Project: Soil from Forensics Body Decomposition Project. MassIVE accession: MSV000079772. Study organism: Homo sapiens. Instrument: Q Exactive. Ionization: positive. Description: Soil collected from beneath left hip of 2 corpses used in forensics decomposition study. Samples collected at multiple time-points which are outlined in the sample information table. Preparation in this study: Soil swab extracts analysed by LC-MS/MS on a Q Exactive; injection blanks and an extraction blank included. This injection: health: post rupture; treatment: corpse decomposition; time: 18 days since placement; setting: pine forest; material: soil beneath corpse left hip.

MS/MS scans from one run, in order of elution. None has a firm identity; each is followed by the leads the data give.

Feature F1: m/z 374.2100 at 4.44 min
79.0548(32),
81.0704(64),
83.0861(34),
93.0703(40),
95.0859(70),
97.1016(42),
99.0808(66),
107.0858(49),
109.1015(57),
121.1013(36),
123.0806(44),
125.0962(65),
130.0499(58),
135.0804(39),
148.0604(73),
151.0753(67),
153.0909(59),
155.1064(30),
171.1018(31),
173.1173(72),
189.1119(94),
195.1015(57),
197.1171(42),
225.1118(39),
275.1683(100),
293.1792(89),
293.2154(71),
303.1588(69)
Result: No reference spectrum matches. No confident formula. Small ions: 171.1018 C9H15O3+, 135.0804 C9H11O+, 130.0499 C5H8NO3+, 123.0806 C8H11O+, 109.1015 C8H13+, 107.0858 C8H11+, 99.0808 C6H11O+, 97.1016 C7H13+, 95.0859 C7H11+, 93.0703 C7H9+, 83.0861 C6H11+, 81.0704 C6H9+, 79.0548 C6H7+.

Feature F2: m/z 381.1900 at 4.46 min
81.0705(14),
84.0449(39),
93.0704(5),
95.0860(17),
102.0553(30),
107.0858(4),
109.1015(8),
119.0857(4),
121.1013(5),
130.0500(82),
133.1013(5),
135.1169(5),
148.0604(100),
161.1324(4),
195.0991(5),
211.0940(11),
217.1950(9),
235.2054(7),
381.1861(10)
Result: Ion formula probably C20H29O7+. This spectrum alone may not be enough to confirm it. Some main peaks are unassigned, so the spectrum may be mixed.

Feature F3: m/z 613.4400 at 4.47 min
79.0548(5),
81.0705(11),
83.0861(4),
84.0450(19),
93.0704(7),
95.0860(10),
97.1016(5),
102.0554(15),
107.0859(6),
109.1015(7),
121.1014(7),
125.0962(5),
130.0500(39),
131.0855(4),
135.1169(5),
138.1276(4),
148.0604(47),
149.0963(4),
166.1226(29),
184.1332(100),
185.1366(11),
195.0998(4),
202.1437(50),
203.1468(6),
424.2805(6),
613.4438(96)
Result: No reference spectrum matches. No confident formula. Small ions: 130.0500 C5H8NO3+, 109.1015 C8H13+, 107.0859 C8H11+, 102.0554 C4H8NO2+, 95.0860 C7H11+, 93.0704 C7H9+, 84.0450 C4H6NO+, 81.0705 C6H9+.

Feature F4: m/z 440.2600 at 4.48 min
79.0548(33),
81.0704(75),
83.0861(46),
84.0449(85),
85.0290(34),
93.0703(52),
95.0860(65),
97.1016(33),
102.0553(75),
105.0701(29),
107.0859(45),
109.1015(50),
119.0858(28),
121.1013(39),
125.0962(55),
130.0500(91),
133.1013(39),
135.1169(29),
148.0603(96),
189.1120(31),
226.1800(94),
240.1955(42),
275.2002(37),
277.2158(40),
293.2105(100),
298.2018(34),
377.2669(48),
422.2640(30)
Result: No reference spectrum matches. No confident formula. Small ions: 130.0500 C5H8NO3+, 119.0858 C9H11+, 109.1015 C8H13+, 107.0859 C8H11+, 105.0701 C8H9+, 102.0553 C4H8NO2+, 97.1016 C7H13+, 95.0860 C7H11+, 93.0703 C7H9+, 85.0290 C4H5O2+, 84.0449 C4H6NO+, 83.0861 C6H11+, 81.0704 C6H9+, 79.0548 C6H7+.

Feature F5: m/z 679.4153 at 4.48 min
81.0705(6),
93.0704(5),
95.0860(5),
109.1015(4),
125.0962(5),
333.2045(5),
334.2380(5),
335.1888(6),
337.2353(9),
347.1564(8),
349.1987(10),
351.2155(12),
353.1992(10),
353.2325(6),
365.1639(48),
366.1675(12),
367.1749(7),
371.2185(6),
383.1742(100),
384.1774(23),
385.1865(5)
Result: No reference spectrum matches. No confident formula. Small ions: 95.0860 C7H11+, 81.0705 C6H9+.

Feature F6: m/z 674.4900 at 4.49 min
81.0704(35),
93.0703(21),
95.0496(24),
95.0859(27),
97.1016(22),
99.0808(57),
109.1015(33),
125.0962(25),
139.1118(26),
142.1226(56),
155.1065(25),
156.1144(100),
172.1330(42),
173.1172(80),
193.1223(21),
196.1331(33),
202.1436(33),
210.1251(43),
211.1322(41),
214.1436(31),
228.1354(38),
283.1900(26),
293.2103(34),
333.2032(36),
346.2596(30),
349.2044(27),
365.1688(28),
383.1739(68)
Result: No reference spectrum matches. No confident formula. Small ions: 142.1226 C8H16NO+, 139.1118 C9H15O+, 109.1015 C8H13+, 99.0808 C6H11O+, 97.1016 C7H13+, 95.0859 C7H11+, 95.0496 C6H7O+, 93.0703 C7H9+, 81.0704 C6H9+.

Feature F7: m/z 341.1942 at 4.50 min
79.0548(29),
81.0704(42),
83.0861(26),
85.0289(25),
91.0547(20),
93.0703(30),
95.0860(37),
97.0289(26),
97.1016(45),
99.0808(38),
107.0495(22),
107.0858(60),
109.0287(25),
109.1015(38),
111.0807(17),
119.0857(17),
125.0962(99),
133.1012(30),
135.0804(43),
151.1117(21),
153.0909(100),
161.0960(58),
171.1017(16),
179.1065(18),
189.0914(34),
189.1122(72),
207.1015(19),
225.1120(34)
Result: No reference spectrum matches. No confident formula. Small ions: 171.1017 C9H15O3+, 135.0804 C9H11O+, 119.0857 C9H11+, 111.0807 C7H11O+, 109.1015 C8H13+, 109.0287 C6H5O2+, 107.0858 C8H11+, 107.0495 C7H7O+, 99.0808 C6H11O+, 97.1016 C7H13+, 97.0289 C5H5O2+, 95.0860 C7H11+, 93.0703 C7H9+, 91.0547 C7H7+, 85.0289 C4H5O2+, 83.0861 C6H11+, 81.0704 C6H9+, 79.0548 C6H7+.

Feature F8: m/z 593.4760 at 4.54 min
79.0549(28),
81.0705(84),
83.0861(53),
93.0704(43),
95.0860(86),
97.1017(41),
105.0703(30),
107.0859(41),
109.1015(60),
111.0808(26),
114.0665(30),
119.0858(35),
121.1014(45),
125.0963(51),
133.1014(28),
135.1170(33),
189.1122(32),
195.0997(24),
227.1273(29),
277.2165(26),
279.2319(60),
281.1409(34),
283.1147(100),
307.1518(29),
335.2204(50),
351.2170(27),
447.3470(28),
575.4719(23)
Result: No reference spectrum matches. No confident formula. Small ions: 119.0858 C9H11+, 114.0665 C4H8N3O+, 111.0808 C7H11O+, 109.1015 C8H13+, 107.0859 C8H11+, 105.0703 C8H9+, 97.1017 C7H13+, 95.0860 C7H11+, 93.0704 C7H9+, 83.0861 C6H11+, 81.0705 C6H9+, 79.0549 C6H7+.

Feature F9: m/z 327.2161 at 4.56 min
79.0548(35) (C6H7+),
81.0704(71) (C6H9+),
83.0860(34) (C6H11+),
93.0703(59) (C7H9+),
95.0859(91) (C7H11+),
99.0808(40) (C6H11O+),
100.1124(52),
107.0858(50) (C8H11+),
109.1014(74) (C8H13+),
111.0807(31) (C7H11O+),
119.0857(36) (C9H11+),
121.1013(66),
125.0962(52),
130.0499(42),
133.1011(37),
135.1168(36),
137.0960(34) (C9H13O+),
139.1116(38) (C9H15O+),
140.1068(31),
148.0603(45),
155.1065(48) (C9H15O2+),
268.2267(54),
273.1846(32) (C18H25O2+),
275.2002(66),
291.1950(55) (C18H27O3+),
293.2106(100),
309.2053(30) (C18H29O4+),
311.2210(29)
Result: Composition C18H31O5+; not identified further. Confidence 1.00.

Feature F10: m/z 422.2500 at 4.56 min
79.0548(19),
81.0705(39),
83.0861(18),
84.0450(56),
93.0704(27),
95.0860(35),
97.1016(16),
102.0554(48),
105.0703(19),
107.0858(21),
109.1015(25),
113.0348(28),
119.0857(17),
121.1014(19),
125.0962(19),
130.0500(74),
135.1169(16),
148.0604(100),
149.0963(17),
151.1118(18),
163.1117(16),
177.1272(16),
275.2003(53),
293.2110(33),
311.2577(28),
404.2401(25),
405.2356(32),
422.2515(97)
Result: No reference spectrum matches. No confident formula. Losses from the precursor: H2O to 404.2401. Small ions: 151.1118 C10H15O+, 149.0963 C10H13O+, 130.0500 C5H8NO3+, 119.0857 C9H11+, 113.0348 C4H5N2O2+, 109.1015 C8H13+, 107.0858 C8H11+, 105.0703 C8H9+, 102.0554 C4H8NO2+, 97.1016 C7H13+, 95.0860 C7H11+, 93.0704 C7H9+, 84.0450 C4H6NO+, 83.0861 C6H11+, 81.0705 C6H9+, 79.0548 C6H7+.

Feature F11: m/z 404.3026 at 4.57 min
79.0548(21) (C6H7+),
81.0705(57) (C6H9+),
83.0861(21) (C6H11+),
91.0547(17) (C7H7+),
93.0703(41) (C7H9+),
95.0860(37) (C7H11+),
97.1016(17) (C7H13+),
99.0808(22) (C6H11O+),
105.0702(22) (C8H9+),
107.0859(29) (C8H11+),
109.1015(61) (C8H13+),
119.0857(22) (C9H11+),
121.1013(25),
125.0962(22),
133.1012(21),
135.1169(20),
149.1325(27) (C11H17+),
151.1117(17) (C10H15O+),
155.1066(19) (C9H15O2+),
159.1167(20) (C12H15+),
161.1324(18) (C12H17+),
173.1174(42) (C9H17O3+),
177.1274(17) (C12H17O+),
189.1121(20) (C9H17O4+),
229.1433(100) (C12H21O4+),
269.1744(56),
277.2161(44) (C18H29O2+),
351.2532(25) (C21H35O4+)
Result: C21H42NO6+; most likely C21H38O6 as [M+NH4]+. No structure assigned. A better scan would help confirm this. Confidence 0.84.

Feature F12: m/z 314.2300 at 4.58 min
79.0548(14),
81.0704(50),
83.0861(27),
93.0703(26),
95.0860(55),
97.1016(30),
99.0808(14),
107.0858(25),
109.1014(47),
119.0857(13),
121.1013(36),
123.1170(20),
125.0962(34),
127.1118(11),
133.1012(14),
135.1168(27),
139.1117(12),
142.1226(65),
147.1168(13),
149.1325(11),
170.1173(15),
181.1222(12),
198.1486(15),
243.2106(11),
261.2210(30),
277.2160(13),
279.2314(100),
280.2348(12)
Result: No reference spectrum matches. No confident formula. Small ions: 109.1014 C8H13+, 107.0858 C8H11+, 99.0808 C6H11O+, 97.1016 C7H13+, 95.0860 C7H11+, 93.0703 C7H9+, 83.0861 C6H11+, 81.0704 C6H9+, 79.0548 C6H7+.

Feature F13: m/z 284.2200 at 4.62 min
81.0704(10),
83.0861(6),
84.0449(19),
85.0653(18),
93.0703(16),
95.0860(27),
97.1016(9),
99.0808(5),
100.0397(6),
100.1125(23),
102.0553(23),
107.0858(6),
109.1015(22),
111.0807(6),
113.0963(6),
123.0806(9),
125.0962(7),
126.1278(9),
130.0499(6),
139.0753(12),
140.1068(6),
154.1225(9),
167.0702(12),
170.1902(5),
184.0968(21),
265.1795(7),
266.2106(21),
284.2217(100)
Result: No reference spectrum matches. Formula candidates: C14H31NNaO3+, score 0.08. Losses from the precursor: H2O to 266.2106. Small ions: 170.1902 C11H24N+, 100.1125 C6H14N+, 84.0449 C4H6NO+, 83.0861 C6H11+, 81.0704 C6H9+.

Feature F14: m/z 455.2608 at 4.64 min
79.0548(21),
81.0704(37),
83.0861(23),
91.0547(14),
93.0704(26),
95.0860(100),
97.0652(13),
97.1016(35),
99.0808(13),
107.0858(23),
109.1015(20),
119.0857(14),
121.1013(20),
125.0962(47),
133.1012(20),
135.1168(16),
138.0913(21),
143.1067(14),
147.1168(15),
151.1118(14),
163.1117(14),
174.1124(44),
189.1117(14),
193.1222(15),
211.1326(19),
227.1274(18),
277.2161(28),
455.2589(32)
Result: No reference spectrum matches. No confident formula. Small ions: 151.1118 C10H15O+, 147.1168 C11H15+, 143.1067 C8H15O2+, 119.0857 C9H11+, 109.1015 C8H13+, 107.0858 C8H11+, 99.0808 C6H11O+, 97.1016 C7H13+, 97.0652 C6H9O+, 95.0860 C7H11+, 93.0704 C7H9+, 91.0547 C7H7+, 83.0861 C6H11+, 81.0704 C6H9+, 79.0548 C6H7+.

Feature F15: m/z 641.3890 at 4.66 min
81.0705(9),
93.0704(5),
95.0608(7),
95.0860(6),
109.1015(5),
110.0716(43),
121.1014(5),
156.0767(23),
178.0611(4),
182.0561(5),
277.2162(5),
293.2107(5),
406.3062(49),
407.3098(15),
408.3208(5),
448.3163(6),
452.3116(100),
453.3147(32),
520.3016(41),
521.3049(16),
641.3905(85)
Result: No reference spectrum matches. No confident formula. Small ions: 156.0767 C6H10N3O2+, 110.0716 C5H8N3+, 95.0860 C7H11+, 95.0608 C5H7N2+, 93.0704 C7H9+, 81.0705 C6H9+.

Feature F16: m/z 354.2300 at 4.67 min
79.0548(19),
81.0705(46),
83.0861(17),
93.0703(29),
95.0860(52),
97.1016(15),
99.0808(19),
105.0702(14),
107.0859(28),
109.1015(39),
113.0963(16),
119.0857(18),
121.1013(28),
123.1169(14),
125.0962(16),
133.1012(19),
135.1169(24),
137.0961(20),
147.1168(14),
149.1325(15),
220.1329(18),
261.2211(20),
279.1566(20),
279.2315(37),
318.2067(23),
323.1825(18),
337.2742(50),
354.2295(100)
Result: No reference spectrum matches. No confident formula. Small ions: 149.1325 C11H17+, 147.1168 C11H15+, 137.0961 C9H13O+, 123.1169 C9H15+, 119.0857 C9H11+, 113.0963 C7H13O+, 109.1015 C8H13+, 107.0859 C8H11+, 105.0702 C8H9+, 99.0808 C6H11O+, 97.1016 C7H13+, 95.0860 C7H11+, 93.0703 C7H9+, 83.0861 C6H11+, 81.0705 C6H9+, 79.0548 C6H7+.

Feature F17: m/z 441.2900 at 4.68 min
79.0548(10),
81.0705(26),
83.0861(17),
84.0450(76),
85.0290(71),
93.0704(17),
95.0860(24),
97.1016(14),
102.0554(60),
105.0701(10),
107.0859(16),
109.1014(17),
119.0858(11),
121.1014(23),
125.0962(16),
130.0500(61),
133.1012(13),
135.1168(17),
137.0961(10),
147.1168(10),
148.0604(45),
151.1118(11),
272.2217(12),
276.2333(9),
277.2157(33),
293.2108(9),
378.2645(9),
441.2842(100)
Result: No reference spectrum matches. No confident formula. Small ions: 151.1118 C10H15O+, 147.1168 C11H15+, 137.0961 C9H13O+, 130.0500 C5H8NO3+, 119.0858 C9H11+, 109.1014 C8H13+, 107.0859 C8H11+, 105.0701 C8H9+, 102.0554 C4H8NO2+, 97.1016 C7H13+, 95.0860 C7H11+, 93.0704 C7H9+, 85.0290 C4H5O2+, 84.0450 C4H6NO+, 83.0861 C6H11+, 81.0705 C6H9+, 79.0548 C6H7+.

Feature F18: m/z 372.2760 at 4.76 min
79.0548(32) (C6H7+),
81.0340(43) (C5H5O+),
81.0704(58) (C6H9+),
83.0497(17) (C5H7O+),
83.0861(25) (C6H11+),
91.0547(29) (C7H7+),
93.0703(53) (C7H9+),
95.0496(32) (C6H7O+),
95.0859(100) (C7H11+),
97.0652(17) (C6H9O+),
97.1016(23) (C7H13+),
105.0702(28) (C8H9+),
107.0858(37) (C8H11+),
109.1014(42) (C8H13+),
113.0963(28) (C7H13O+),
119.0857(31) (C9H11+),
121.1013(48),
125.0962(29),
133.1012(39),
135.0804(23) (C9H11O+),
135.1168(26),
139.1117(29) (C9H15O+),
145.1011(19) (C11H13+),
151.1117(28) (C10H15O+),
161.0959(20) (C11H13O+),
163.1116(22) (C11H15O+),
179.1066(25) (C11H15O2+),
197.1171(22) (C11H17O3+)
Result: C20H38NO5+; most likely C20H34O5 as [M+NH4]+. No structure assigned. Confidence 0.85.
Ranked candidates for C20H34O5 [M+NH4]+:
  0.19 CCOC(=O)CCCCCCCC1OC1CC1OC1CC1OC1CC
  0.81 not listed

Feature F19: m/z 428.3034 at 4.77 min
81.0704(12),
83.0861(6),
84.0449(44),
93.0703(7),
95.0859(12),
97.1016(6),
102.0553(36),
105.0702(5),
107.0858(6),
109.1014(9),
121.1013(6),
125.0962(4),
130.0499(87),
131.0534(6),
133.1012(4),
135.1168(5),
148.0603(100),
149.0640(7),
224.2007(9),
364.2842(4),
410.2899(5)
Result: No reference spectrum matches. No confident formula. Small ions: 130.0499 C5H8NO3+, 109.1014 C8H13+, 107.0858 C8H11+, 102.0553 C4H8NO2+, 97.1016 C7H13+, 95.0859 C7H11+, 93.0703 C7H9+, 84.0449 C4H6NO+, 83.0861 C6H11+, 81.0704 C6H9+.
